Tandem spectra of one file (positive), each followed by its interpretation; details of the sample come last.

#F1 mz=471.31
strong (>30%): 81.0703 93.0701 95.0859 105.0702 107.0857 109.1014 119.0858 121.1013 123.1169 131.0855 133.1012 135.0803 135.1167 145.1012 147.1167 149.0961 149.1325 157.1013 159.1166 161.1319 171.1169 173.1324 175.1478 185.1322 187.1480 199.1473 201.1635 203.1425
Low-mass fragments fit 171.1169 C13H15+, 157.1013 C12H13+, 131.0855 C10H11+, 119.0858 C9H11+, 109.1014 C8H13+, 107.0857 C8H11+, 105.0702 C8H9+, 95.0859 C7H11+, 93.0701 C7H9+, 81.0703 C6H9+. Observed at 216 s.

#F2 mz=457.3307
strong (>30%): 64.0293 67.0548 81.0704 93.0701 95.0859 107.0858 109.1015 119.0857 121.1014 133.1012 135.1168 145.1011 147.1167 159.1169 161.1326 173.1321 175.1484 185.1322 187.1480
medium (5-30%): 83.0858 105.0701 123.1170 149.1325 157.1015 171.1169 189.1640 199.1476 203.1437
Low-mass fragments fit 171.1169 C13H15+, 157.1015 C12H13+, 119.0857 C9H11+, 109.1015 C8H13+, 107.0858 C8H11+, 105.0701 C8H9+, 95.0859 C7H11+, 93.0701 C7H9+, 83.0858 C6H11+, 81.0704 C6H9+, 67.0548 C5H7+. Observed at 217 s.

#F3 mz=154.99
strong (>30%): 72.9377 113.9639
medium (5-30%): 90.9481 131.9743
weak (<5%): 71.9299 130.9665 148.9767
Reads as inorganic or metal-containing ion. Observed at 216 s.

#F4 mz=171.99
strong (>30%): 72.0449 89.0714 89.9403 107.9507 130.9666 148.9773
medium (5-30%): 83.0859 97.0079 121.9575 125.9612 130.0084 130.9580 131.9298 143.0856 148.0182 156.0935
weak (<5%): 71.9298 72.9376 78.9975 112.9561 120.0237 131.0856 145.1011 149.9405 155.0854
Reads as inorganic or metal-containing ion. Observed at 211 s.

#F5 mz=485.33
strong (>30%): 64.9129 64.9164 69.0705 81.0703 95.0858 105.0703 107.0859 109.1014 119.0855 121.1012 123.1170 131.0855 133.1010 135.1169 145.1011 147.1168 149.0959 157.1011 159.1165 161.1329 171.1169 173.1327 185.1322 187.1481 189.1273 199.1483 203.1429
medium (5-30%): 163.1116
Low-mass fragments fit 171.1169 C13H15+, 157.1011 C12H13+, 131.0855 C10H11+, 119.0855 C9H11+, 109.1014 C8H13+, 107.0859 C8H11+, 105.0703 C8H9+, 95.0858 C7H11+, 81.0703 C6H9+, 69.0705 C5H9+. Observed at 215 s.

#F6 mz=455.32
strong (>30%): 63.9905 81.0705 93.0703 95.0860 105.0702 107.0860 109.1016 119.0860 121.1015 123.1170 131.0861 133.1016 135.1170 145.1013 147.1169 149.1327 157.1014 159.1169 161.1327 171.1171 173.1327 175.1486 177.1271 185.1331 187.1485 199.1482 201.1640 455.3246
Low-mass fragments fit 171.1171 C13H15+, 157.1014 C12H13+, 131.0861 C10H11+, 119.0860 C9H11+, 109.1016 C8H13+, 107.0860 C8H11+, 105.0702 C8H9+, 95.0860 C7H11+, 93.0703 C7H9+, 81.0705 C6H9+. Observed at 220 s.

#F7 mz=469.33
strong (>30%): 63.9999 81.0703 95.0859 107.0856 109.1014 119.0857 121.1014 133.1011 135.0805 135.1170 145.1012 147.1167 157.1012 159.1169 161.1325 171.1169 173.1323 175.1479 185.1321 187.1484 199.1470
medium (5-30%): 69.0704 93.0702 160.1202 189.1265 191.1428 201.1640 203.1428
Low-mass fragments fit 171.1169 C13H15+, 157.1012 C12H13+, 119.0857 C9H11+, 109.1014 C8H13+, 107.0856 C8H11+, 95.0859 C7H11+, 93.0702 C7H9+, 81.0703 C6H9+, 69.0704 C5H9+. Observed at 211 s.

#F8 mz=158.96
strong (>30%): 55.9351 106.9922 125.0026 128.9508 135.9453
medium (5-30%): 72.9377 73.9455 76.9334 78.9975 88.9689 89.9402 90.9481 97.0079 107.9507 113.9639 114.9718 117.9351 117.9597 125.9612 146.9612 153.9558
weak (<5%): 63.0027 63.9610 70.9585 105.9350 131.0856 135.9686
Reads as inorganic or metal-containing ion. Observed at 212 s.

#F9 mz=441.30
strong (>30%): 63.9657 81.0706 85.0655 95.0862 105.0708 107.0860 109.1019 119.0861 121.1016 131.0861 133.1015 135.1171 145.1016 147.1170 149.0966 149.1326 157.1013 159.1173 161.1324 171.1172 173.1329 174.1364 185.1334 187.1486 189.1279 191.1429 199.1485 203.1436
Low-mass fragments fit 171.1172 C13H15+, 157.1013 C12H13+, 149.0966 C10H13O+, 131.0861 C10H11+, 119.0861 C9H11+, 109.1019 C8H13+, 107.0860 C8H11+, 105.0708 C8H9+, 95.0862 C7H11+, 85.0655 C5H9O+, 81.0706 C6H9+. Observed at 221 s.

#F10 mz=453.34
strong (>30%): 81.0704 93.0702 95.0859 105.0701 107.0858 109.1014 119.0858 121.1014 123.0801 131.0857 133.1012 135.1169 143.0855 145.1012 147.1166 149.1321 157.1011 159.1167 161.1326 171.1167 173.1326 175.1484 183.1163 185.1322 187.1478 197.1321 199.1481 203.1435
Low-mass fragments fit 171.1167 C13H15+, 157.1011 C12H13+, 143.0855 C11H11+, 131.0857 C10H11+, 119.0858 C9H11+, 109.1014 C8H13+, 107.0858 C8H11+, 105.0701 C8H9+, 95.0859 C7H11+, 93.0702 C7H9+, 81.0704 C6H9+. Observed at 214 s.

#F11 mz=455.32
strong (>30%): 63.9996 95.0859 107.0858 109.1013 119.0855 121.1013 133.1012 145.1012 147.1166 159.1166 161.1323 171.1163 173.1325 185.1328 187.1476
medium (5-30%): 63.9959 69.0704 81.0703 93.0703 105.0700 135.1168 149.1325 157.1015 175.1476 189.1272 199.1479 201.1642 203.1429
Low-mass fragments fit 157.1015 C12H13+, 119.0855 C9H11+, 109.1013 C8H13+, 107.0858 C8H11+, 105.0700 C8H9+, 95.0859 C7H11+, 93.0703 C7H9+, 81.0703 C6H9+, 69.0704 C5H9+. Observed at 211 s.

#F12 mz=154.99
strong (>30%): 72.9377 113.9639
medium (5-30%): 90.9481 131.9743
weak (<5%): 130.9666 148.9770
Reads as inorganic or metal-containing ion. Observed at 220 s.

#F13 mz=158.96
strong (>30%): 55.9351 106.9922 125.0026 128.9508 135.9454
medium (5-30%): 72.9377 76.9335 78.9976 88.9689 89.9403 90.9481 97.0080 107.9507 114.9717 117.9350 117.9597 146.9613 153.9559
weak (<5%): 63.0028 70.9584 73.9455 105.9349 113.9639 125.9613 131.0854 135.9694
Reads as inorganic or metal-containing ion. Observed at 219 s.

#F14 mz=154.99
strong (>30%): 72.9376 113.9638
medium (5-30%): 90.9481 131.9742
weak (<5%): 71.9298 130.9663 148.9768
Reads as inorganic or metal-containing ion. Observed at 213 s.

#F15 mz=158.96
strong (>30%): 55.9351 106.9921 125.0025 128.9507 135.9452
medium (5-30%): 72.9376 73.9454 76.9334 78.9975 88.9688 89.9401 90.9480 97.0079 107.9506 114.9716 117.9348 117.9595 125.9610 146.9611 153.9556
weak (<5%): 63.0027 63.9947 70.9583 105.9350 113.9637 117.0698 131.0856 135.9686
Reads as inorganic or metal-containing ion. Observed at 216 s.

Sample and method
Organism or sample type: Euphorbiaceae
Instrument: Q-Exactive Plus
Preparation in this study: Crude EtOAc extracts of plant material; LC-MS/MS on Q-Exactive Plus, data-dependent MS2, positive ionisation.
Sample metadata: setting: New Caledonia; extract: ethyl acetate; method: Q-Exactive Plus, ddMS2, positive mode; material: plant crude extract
Dataset: New Caledonian Euphorbiaceae part2
